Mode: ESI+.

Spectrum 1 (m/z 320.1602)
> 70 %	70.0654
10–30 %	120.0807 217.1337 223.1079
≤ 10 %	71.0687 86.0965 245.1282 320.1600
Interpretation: Likely Pro-Phe-Gly, O=C(O)CNC(=O)C(Cc1ccccc1)NC(=O)C1CCCN1 or a close isomer (C16H21N3O4, [M+H]+). Estimated probability 0.78. tR 2.1 min.
Chance of each structure for C16H21N3O4 [M+H]+: 78% Pro-Phe-Gly, O=C(O)CNC(=O)C(Cc1ccccc1)NC(=O)C1CCCN1; 22% none of these
Peak formulas, by exact mass: 70.0654: C4H8N+; 120.0807: C8H10N+; 217.1337: C13H17N2O+; 223.1079: C11H15N2O3+; 245.1282: C14H17N2O2+; 320.1600: C16H22N3O4+ precursor

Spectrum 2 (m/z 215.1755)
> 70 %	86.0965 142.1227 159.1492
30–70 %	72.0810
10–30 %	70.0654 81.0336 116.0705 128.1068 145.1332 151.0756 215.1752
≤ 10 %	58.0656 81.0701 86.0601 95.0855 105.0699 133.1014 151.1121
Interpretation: Likely N-[5-(propanoylamino)pentyl]propanamide, CCC(=O)NCCCCCNC(=O)CC (C11H22N2O2, [M+H]+). Estimated probability 0.71. tR 2.1 min.
Chance of each structure for C11H22N2O2 [M+H]+: 71% N-[5-(propanoylamino)pentyl]propanamide, CCC(=O)NCCCCCNC(=O)CC; 29% none of these
Peak formulas, by exact mass: 58.0656: C3H8N+; 70.0654: C4H8N+; 72.0810: C4H10N+; 81.0336: C5H5O+; 81.0701: C6H9+; 86.0601: C4H8NO+ (piece *CNC(=O)CC); 86.0965: C5H12N+; 95.0855: C7H11+; 105.0699: C8H9+; 116.0705: C5H10NO2+; 128.1068: C7H14NO+ (piece *CCCCNC(=O)CC); 133.1014: C10H13+; 142.1227: C8H16NO+ (piece *CCCCCNC(=O)CC); 145.1332: C7H17N2O+; 151.1121: C10H15O+; 159.1492: C8H19N2O+ (piece *NCCCCCNC(=O)CC); 215.1752: C11H23N2O2+ precursor

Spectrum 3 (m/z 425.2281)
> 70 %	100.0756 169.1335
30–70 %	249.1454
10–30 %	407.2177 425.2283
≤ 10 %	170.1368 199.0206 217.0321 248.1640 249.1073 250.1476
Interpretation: Losses from the precursor: H2O to 407.2177. Small ions: 169.1335 C9H17N2O+, 100.0756 C5H10NO+. tR 2.1 min.

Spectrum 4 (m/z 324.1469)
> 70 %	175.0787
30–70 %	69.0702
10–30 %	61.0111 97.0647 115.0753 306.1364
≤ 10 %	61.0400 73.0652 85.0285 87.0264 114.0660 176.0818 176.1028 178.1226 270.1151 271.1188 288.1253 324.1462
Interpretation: Formula candidates: C13H26NO6S+ 0.64. Top candidate: [M+H]+ of C13H25NO6S. If C13H26NO6S+: fragment formulas: 306.1364 C13H24NO5S+, 288.1253 C13H22NO4S+, 270.1151 C13H20NO3S+, 178.1226 C11H16NO+, 175.0787 C8H15O2S+, 115.0753 C6H11O2+, 97.0647 C6H9O+, 85.0285 C4H5O2+, 73.0652 C4H9O+, 69.0702 C5H9+, 61.0111 C2H5S+. Losses from the precursor: H2O to 306.1364. tR 2.1 min.

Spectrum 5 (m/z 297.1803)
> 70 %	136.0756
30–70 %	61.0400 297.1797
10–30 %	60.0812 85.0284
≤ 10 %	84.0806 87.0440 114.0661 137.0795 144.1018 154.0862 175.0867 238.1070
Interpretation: Formula candidates: C15H25N2O4+ 0.89. Top candidate: [M+H]+ of C15H24N2O4. If C15H25N2O4+: fragments: 238.1070 C12H16NO4+, 154.0862 C8H12NO2+, 144.1018 C7H14NO2+, 136.0756 C8H10NO+, 85.0284 C4H5O2+, 60.0812 C3H10N+. tR 2.1 min.

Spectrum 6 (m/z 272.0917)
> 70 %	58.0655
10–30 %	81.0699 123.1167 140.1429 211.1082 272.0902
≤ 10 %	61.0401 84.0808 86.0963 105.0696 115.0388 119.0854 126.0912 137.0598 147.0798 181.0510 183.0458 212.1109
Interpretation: Best ion formula, uncertain: C10H19NNaO4S+. This ion alone may not settle the call. Estimated probability 0.63. tR 2.1 min.
Peak formulas, by exact mass: 58.0655: C3H8N+; 81.0699: C6H9+; 84.0808: C5H10N+; 86.0963: C5H12N+; 105.0696: C8H9+; 115.0388: C5H7O3+; 123.1167: C9H15+; 126.0912: C7H12NO+; 140.1429: C9H18N+; 147.0798: C10H11O+; 183.0458: C7H12NaO2S+; 272.0902: C10H19NNaO4S+ precursor

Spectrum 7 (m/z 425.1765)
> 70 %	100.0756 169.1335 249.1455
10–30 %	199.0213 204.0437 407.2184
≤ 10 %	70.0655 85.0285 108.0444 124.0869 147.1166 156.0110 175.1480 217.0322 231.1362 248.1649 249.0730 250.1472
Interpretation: Best ion formula, uncertain: C19H30NaO9+. This ion alone may not settle the call. Much of the strong signal is not assigned to this ion. tR 2.1 min.

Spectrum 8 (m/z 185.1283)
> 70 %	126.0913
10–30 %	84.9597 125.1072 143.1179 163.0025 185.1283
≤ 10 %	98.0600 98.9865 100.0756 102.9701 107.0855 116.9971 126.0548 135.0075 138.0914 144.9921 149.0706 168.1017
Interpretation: Likely formula C9H16N2O2 ([M+H]+, ion C9H17N2O2+). Estimated probability 0.76. tR 2.1 min.
Chance of each structure for C9H16N2O2 [M+H]+: 46% N-[3-(2-oxopyrrolidin-1-yl)propyl]acetamide, CC(=O)NCCCN1CCCC1=O; 54% none of these
Peak formulas, by exact mass: 98.0600: C5H8NO+; 100.0756: C5H10NO+; 107.0855: C8H11+; 125.1072: C7H13N2+; 126.0913: C7H12NO+; 138.0914: C8H12NO+; 143.1179: C7H15N2O+; 168.1017: C9H14NO2+; 185.1283: C9H17N2O2+ precursor

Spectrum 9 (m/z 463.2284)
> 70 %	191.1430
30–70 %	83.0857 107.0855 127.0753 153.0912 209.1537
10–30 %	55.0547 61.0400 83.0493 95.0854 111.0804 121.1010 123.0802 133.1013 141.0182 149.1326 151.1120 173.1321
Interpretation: Formula candidates: C20H35N2O10+ 0.52. If C20H35N2O10+: main product ions: 209.1537 C13H21O2+, 191.1430 C13H19O+, 173.1321 C13H17+, 153.0912 C9H13O2+, 151.1120 C10H15O+, 149.1326 C11H17+, 141.0182 C6H5O4+, 133.1013 C10H13+, 127.0753 C7H11O2+, 123.0802 C8H11O+, 121.1010 C9H13+, 111.0804 C7H11O+, 107.0855 C8H11+, 95.0854 C7H11+, 83.0857 C6H11+, 83.0493 C5H7O+, 55.0547 C4H7+. tR 2.2 min.

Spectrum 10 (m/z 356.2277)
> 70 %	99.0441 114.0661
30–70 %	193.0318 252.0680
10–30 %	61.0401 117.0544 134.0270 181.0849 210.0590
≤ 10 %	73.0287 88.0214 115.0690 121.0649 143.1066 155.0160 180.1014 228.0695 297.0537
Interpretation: Best ion formula, uncertain: C15H34NO8+. This scan alone may not settle the call. tR 2.2 min.

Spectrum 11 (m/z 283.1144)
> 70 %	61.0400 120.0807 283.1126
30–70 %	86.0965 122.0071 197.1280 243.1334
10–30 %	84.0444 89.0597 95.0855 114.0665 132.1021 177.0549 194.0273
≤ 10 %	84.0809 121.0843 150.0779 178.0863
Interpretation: Small ions: 95.0855 C7H11+, 89.0597 C4H9O2+, 84.0444 C4H6NO+. Often a marker: 89.0597 (polyethylene glycol unit), 84.0444 (glutamate or glutamine fragment); isomers are possible. tR 2.2 min.

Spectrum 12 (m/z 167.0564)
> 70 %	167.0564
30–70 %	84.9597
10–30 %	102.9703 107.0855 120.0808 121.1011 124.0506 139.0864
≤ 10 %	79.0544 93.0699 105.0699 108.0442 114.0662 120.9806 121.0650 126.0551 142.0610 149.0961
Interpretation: Likely formula C6H6N4O2 ([M+H]+, ion C6H7N4O2+). tR 2.2 min.

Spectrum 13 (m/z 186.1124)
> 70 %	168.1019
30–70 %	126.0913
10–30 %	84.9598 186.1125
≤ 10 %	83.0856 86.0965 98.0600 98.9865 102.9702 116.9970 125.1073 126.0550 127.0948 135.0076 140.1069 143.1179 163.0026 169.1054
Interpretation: Likely formula C9H15NO3 ([M+H]+, ion C9H16NO3+). Estimated probability 0.78. tR 2.2 min.
Peak formulas, by exact mass: 126.0913: C7H12NO+; 140.1069: C8H14NO+; 168.1019: C9H14NO2+; 186.1125: C9H16NO3+ precursor

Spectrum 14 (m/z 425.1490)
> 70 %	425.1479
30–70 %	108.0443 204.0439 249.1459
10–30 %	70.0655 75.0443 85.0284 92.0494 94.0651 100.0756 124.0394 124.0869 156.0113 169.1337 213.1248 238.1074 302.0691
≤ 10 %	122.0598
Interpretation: Likely formula C18H24N4O6S ([M+H]+, ion C18H25N4O6S+). Estimated probability 0.87. tR 2.2 min.
Chance of each structure for C18H24N4O6S [M+H]+: 21% Cc1cc(C)nc(NS(=O)(=O)c2ccc(NC3OC(C)C(O)C(O)C3O)cc2)n1 (in silico); 79% none of these
Peak formulas, by exact mass: 70.0655: C4H8N+; 75.0443: C3H7O2+; 85.0284: C4H5O2+; 92.0494: C6H6N+; 94.0651: C6H8N+; 100.0756: C5H10NO+; 108.0443: C6H6NO+; 122.0598: C7H8NO+; 124.0394: C6H6NO2+; 124.0869: C6H10N3+; 156.0113: C6H6NO2S+; 169.1337: C9H17N2O+; 238.1074: C12H16NO4+; 249.1459: C13H19N3O2+•; 302.0691: C12H16NO6S+; 425.1479: C18H25N4O6S+ precursor

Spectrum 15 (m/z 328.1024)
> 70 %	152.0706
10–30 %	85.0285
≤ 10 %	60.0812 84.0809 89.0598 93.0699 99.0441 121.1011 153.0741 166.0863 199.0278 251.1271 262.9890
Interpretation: Likely Acetaminophen glucuronide, CC(=O)Nc1ccc(OC2OC(C(=O)O)C(O)C(O)C2O)cc1 or a close isomer (C14H17NO8, [M+H]+). Class: Organooxygen compounds. Estimated probability 0.86. tR 2.2 min.
Chance of each structure for C14H17NO8 [M+H]+: 86% Acetaminophen glucuronide, CC(=O)Nc1ccc(OC2OC(C(=O)O)C(O)C(O)C2O)cc1; 14% none of these
Peak formulas, by exact mass: 84.0809: C5H10N+; 85.0285: C4H5O2+; 99.0441: C5H7O2+; 121.1011: C9H13+; 152.0706: C8H10NO2+; 166.0863: C9H12NO2+

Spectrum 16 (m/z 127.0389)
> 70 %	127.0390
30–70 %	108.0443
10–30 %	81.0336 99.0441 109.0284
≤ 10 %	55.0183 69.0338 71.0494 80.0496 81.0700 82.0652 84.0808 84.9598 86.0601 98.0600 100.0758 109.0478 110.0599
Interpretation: Losses from the precursor: H2O to 109.0284, CO to 99.0441, CH2O2 to 81.0336. Small ions: 109.0284 C6H5O2+, 99.0441 C5H7O2+, 81.0336 C5H5O+, 71.0494 C4H7O+, 69.0338 C4H5O+, 55.0183 C3H3O+. tR 2.2 min.

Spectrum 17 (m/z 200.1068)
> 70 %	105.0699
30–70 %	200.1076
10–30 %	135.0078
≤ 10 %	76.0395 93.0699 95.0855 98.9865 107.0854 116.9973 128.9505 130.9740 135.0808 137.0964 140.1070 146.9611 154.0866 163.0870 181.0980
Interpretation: Best ion formula, uncertain: C13H14NO+. Estimated probability 0.84. tR 2.2 min.
Peak formulas, by exact mass: 93.0699: C7H9+; 95.0855: C7H11+; 105.0699: C8H9+; 107.0854: C8H11+; 135.0808: C9H11O+; 200.1076: C13H14NO+ precursor

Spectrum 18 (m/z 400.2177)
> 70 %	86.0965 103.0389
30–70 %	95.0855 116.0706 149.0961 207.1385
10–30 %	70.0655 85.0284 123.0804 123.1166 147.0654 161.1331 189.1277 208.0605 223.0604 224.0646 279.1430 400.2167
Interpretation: Reads as magnesium adduct ion (MgC18H34NO7+). Estimated probability 0.54. tR 2.2 min.

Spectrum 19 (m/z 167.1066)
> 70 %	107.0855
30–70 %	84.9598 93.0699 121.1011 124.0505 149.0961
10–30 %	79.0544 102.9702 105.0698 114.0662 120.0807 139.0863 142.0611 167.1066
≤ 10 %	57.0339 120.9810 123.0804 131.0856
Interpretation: Losses from the precursor: H2O to 149.0961, CH2O2 to 121.1011, C2H4O2 to 107.0855. Small ions: 149.0961 C10H13O+, 124.0505 C5H6N3O+, 123.0804 C8H11O+, 121.1011 C9H13+, 120.0807 C8H10N+, 114.0662 C4H8N3O+, 107.0855 C8H11+, 105.0698 C8H9+, 93.0699 C7H9+, 79.0544 C6H7+, 57.0339 C3H5O+. Often a marker: 120.0807 (phenylalanine immonium); isomers are possible. tR 2.2 min.

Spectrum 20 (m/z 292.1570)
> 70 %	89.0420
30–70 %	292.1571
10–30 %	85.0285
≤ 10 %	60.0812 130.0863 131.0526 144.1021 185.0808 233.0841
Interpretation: Best ion formula, uncertain: C13H26NO4S+. This scan alone may not settle the call. Estimated probability 0.77. tR 2.2 min.
Peak formulas, by exact mass: 60.0812: C3H10N+; 85.0285: C4H5O2+; 89.0420: C4H9S+; 185.0808: C9H13O4+; 292.1571: C13H26NO4S+ precursor

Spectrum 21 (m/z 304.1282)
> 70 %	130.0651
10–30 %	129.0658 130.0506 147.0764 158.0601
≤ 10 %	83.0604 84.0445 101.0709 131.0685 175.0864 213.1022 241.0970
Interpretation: Likely indol-3-ylacetylglutamine, NC(=O)CCC(NC(=O)Cc1c[nH]c2ccccc12)C(=O)O (C15H17N3O4, [M+H]+). Class: Carboxylic acids and derivatives. Estimated probability 0.72. tR 2.2 min.
Chance of each structure for C15H17N3O4 [M+H]+: 72% indol-3-ylacetylglutamine, NC(=O)CCC(NC(=O)Cc1c[nH]c2ccccc12)C(=O)O; 28% none of these
Peak formulas, by exact mass: 84.0445: C4H6NO+; 129.0658: C5H9N2O2+; 130.0506: C5H8NO3+ (piece *C(CCC(N)=O)C(=O)O); 130.0651: C9H8N+ indolylmethyl (quinolinium); 147.0764: C5H11N2O3+ (piece *NC(CCC(N)=O)C(=O)O); 158.0601: C10H8NO+ (piece *C(=O)Cc1c[nH]c2ccccc12); 175.0864: C10H11N2O+ (piece *NC(=O)Cc1c[nH]c2ccccc12); 241.0970: C14H13N2O2+

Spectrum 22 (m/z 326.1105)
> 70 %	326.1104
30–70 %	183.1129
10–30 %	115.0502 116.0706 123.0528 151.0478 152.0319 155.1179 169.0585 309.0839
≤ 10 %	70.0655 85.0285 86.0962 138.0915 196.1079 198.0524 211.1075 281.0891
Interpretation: Best ion formula, uncertain: C15H17N3NaO4+. Estimated probability 0.56. tR 2.2 min.
Chance of each structure for C15H17N3O4 [M+Na]+: 35% indol-3-ylacetylglutamine, NC(=O)CCC(NC(=O)Cc1c[nH]c2ccccc12)C(=O)O; 65% none of these
Peak formulas, by exact mass: 70.0655: C4H8N+; 85.0285: C4H5O2+; 86.0962: C5H12N+; 115.0502: C4H7N2O2+; 116.0706: C5H10NO2+; 123.0528: C4H8N2NaO+; 138.0915: C8H12NO+; 151.0478: C5H8N2NaO2+; 152.0319: C5H7NNaO3+; 169.0585: C5H10N2NaO3+; 183.1129: C9H15N2O2+; 196.1079: C9H14N3O2+; 198.0524: C10H9NNaO2+; 211.1075: C10H15N2O3+; 281.0891: C14H14N2NaO3+; 309.0839: C15H14N2NaO4+; 326.1104: C15H17N3NaO4+ precursor

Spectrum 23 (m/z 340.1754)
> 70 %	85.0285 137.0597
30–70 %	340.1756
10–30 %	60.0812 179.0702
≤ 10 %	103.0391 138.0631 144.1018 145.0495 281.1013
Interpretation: Likely formula C17H25NO6 ([M+H]+, ion C17H26NO6+). Estimated probability 0.87. tR 2.3 min.
Chance of each structure for C17H25NO6 [M+H]+: 16% COc1cc(CCC(=O)OC(CC(=O)[O-])C[N+](C)(C)C)ccc1O (in silico); 84% none of these
Peak formulas, by exact mass: 60.0812: C3H10N+; 85.0285: C4H5O2+; 137.0597: C8H9O2+; 144.1018: C7H14NO2+; 145.0495: C6H9O4+; 179.0702: C10H11O3+; 281.1013: C14H17O6+; 340.1756: C17H26NO6+ precursor

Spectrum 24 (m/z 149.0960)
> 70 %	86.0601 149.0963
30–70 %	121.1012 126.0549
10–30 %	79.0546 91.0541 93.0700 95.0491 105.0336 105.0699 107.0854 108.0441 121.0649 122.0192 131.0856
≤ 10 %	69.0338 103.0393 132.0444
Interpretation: The ion is C10H13O+. Estimated probability 1.00. tR 2.3 min.
Peak formulas, by exact mass: 69.0338: C4H5O+; 79.0546: C6H7+; 91.0541: C7H7+; 93.0700: C7H9+; 95.0491: C6H7O+; 105.0336: C7H5O+; 105.0699: C8H9+; 107.0854: C8H11+; 121.0649: C8H9O+; 121.1012: C9H13+; 131.0856: C10H11+; 149.0963: C10H13O+ precursor

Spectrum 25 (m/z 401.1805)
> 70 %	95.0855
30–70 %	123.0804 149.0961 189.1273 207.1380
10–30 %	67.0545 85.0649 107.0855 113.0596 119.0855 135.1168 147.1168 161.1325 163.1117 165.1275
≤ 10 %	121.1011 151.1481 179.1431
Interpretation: Likely formula C19H28O9 ([M+H]+, ion C19H29O9+). Estimated probability 0.85. tR 2.3 min.
Peak formulas, by exact mass: 67.0545: C5H7+; 85.0649: C5H9O+; 95.0855: C7H11+; 107.0855: C8H11+; 113.0596: C6H9O2+; 119.0855: C9H11+; 121.1011: C9H13+; 123.0804: C8H11O+; 135.1168: C10H15+; 147.1168: C11H15+; 149.0961: C10H13O+; 151.1481: C11H19+; 161.1325: C12H17+; 163.1117: C11H15O+; 165.1275: C11H17O+; 179.1431: C12H19O+; 189.1273: C13H17O+; 207.1380: C13H19O2+

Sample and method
Source: Homo sapiens
Mass spectrometer: Q Exactive
Sample metadata: clinical group: type 1 diabetes, overweight; material: urine; method: C18 RP-UHPLC, positive mode, Q Exactive
Project: IIN - Seed Urine Data
Keywords: Urine, Diabetes, Human
